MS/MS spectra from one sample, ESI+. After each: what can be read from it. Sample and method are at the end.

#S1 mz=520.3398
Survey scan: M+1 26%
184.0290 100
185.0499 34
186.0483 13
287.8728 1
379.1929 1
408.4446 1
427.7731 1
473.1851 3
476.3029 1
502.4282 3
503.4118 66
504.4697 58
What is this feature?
Ion formula probably C26H51NO7P+. It comes off at 81.4 min. Collision energy 35.

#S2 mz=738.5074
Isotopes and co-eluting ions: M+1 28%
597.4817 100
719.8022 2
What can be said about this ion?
Ion formula probably C41H73NO8P+. Class: Glycerophospholipids. (p = 0.72). It comes off at 81.5 min. Collision energy 35.

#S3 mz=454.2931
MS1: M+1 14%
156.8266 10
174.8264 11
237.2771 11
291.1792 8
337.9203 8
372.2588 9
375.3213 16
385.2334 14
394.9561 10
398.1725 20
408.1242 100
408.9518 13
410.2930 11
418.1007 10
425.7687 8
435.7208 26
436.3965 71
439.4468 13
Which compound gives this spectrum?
Ion formula probably C21H45NO7P+. A better scan would help confirm this. Some main peaks are unassigned, so the spectrum may be mixed. It comes off at 81.5 min. Collision energy 35.

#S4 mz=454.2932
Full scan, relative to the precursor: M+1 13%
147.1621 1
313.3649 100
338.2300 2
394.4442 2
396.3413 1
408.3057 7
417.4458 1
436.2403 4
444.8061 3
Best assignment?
Ion formula probably C21H45NO7P+. A better scan would help confirm this. Some main peaks are unassigned, so the spectrum may be mixed. It comes off at 81.6 min. Collision energy 35.

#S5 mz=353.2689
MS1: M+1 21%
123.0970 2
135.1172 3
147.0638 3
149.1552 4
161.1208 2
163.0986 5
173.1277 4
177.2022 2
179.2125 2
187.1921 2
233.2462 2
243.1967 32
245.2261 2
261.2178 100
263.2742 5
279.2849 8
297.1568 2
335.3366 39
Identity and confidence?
Ion formula probably C21H37O4+. This spectrum alone may not be enough to confirm it. Some main peaks are unassigned, so the spectrum may be mixed. It comes off at 81.6 min. Collision energy 35.

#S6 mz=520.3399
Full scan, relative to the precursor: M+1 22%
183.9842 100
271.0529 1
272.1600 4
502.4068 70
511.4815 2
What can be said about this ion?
Ion formula probably C26H51NO7P+. A better scan would help confirm this. Some main peaks are unassigned, so the spectrum may be mixed. It comes off at 81.6 min. Collision energy 35.

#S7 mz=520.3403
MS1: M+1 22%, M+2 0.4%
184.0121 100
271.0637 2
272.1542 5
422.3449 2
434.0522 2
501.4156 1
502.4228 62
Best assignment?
Ion formula probably C26H51NO7P+. A better scan would help confirm this. It comes off at 81.7 min. Collision energy 35.

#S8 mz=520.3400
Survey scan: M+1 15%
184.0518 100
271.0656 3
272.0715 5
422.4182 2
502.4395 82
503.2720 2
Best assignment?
Ion formula probably C26H51NO7P+. (p = 0.65). It comes off at 81.7 min. Collision energy 35.

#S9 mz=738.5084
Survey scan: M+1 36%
597.4899 100 C39H65O4+ (loss of C2H8NO4P)
719.4865 1
720.2875 1
Identity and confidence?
Ion formula probably C41H73NO8P+. (p = 0.72). It comes off at 81.9 min. Collision energy 35.

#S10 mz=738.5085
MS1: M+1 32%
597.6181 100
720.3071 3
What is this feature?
Ion formula probably C41H73NO8P+. A better scan would help confirm this. Some main peaks are unassigned, so the spectrum may be mixed. It comes off at 82.0 min. Collision energy 35.

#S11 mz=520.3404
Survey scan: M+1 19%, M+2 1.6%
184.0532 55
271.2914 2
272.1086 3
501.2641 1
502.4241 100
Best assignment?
Ion formula probably C26H51NO7P+. A better scan would help confirm this. Some main peaks are unassigned, so the spectrum may be mixed. It comes off at 82.2 min. Collision energy 35.

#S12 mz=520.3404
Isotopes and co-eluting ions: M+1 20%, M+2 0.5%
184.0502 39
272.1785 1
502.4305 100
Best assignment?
Ion formula probably C26H51NO7P+. A better scan would help confirm this. Some main peaks are unassigned, so the spectrum may be mixed. It comes off at 82.3 min. Collision energy 35.

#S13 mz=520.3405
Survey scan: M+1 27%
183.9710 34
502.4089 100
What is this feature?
Ion formula probably C26H51NO7P+. A better scan would help confirm this. Some main peaks are unassigned, so the spectrum may be mixed. It comes off at 82.3 min. Collision energy 35.

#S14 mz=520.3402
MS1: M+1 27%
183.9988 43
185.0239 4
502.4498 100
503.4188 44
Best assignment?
Ion formula probably C26H51NO7P+. A better scan would help confirm this. Some main peaks are unassigned, so the spectrum may be mixed. It comes off at 82.4 min. Collision energy 35.

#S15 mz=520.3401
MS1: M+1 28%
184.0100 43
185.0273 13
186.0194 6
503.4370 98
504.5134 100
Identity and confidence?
Ion formula probably C26H51NO7P+. A better scan would help confirm this. Some main peaks are unassigned, so the spectrum may be mixed. It comes off at 82.4 min. Collision energy 35.

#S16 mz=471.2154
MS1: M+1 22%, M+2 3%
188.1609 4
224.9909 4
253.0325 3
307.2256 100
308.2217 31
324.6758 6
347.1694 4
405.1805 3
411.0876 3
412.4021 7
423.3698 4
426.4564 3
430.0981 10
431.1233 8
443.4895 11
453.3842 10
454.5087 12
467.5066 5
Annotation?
Ranked ion formulas (unconfirmed): C22H35N2O7S+ (37% of fragment height). It comes off at 82.5 min. Collision energy 35.

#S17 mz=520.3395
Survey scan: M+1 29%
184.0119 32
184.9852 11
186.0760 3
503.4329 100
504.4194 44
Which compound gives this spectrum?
Ion formula probably C26H51NO7P+. A better scan would help confirm this. Some main peaks are unassigned, so the spectrum may be mixed. It comes off at 82.5 min. Collision energy 35.

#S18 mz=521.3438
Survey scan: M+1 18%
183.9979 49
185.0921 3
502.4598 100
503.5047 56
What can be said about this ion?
Ion formula probably C26H51NO7P+. What was isolated is the M+1 isotope of that ion. It comes off at 82.8 min. Collision energy 35.

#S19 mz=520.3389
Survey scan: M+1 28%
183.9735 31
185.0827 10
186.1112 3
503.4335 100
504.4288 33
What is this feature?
Ion formula probably C26H51NO7P+. A better scan would help confirm this. Some main peaks are unassigned, so the spectrum may be mixed. It comes off at 82.9 min. Collision energy 35.

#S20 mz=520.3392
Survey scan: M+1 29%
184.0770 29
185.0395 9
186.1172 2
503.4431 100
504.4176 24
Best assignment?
Ion formula probably C26H51NO7P+. Some main peaks are unassigned, so the spectrum may be mixed. It comes off at 82.9 min. Collision energy 35.

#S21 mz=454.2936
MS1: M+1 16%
291.2878 3
313.3639 83
393.2137 4
408.3450 4
436.2823 100 C21H43NO6P+ (loss of H2O)
Which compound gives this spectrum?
Ion formula probably C21H45NO7P+. A better scan would help confirm this. (p = 0.69). It comes off at 83.1 min. Collision energy 35.

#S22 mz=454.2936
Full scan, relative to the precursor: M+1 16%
187.0366 3
291.2325 100 C19H31O2+ (loss of C2H14NO5P)
292.1754 1
313.3733 17
394.1205 1
395.3990 1
409.3751 2
436.2598 19
437.2802 29
Annotation?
Tentatively the lipid LPA 18:1 (C21H41O7P, [M+NH4]+). A better scan would help confirm this. (p = 0.52). It comes off at 83.1 min. Collision energy 35.

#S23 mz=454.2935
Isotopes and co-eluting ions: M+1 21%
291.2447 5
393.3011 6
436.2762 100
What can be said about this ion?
Ion formula probably C21H45NO7P+. A better scan would help confirm this. It comes off at 83.2 min. Collision energy 35.

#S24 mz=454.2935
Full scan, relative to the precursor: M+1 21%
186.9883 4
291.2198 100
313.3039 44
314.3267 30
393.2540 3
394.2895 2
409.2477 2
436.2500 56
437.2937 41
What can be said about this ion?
Ion formula probably C21H45NO7P+. A better scan would help confirm this. It comes off at 83.2 min. Collision energy 35.

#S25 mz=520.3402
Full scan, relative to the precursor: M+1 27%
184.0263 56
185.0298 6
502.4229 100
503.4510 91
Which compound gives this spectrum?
Ion formula probably C26H51NO7P+. A better scan would help confirm this. Some main peaks are unassigned, so the spectrum may be mixed. It comes off at 83.2 min. Collision energy 35.

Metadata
Listed for the study as a whole: Petroselinum crispum, blank sample
Acquired on: LTQ-FT (Thermo Fisher Scientific)
Run details: tissue: shoot; organism: Petroselinum crispum; treatment: cultivation shelf grown, 34S labeled
Dataset: LC-MS analysis of parsley
